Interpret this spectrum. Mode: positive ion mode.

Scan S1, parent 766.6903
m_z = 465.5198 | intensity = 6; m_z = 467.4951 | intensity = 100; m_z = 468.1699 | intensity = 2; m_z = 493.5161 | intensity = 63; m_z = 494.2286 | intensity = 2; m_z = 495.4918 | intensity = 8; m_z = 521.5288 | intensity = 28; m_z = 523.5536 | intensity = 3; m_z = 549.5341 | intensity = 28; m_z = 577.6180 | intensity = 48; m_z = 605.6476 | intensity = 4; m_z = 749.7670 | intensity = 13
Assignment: Ion formula C47H92NO6+; adduct and structure open. This scan alone may not settle the call. RT 1599 s.

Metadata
Organism or sample type: Homo sapiens
Mass spectrometer: LTQ Velos ETD
Method: LC-MS/MS lipidomics positive mode
Material: blood plasma
Clinical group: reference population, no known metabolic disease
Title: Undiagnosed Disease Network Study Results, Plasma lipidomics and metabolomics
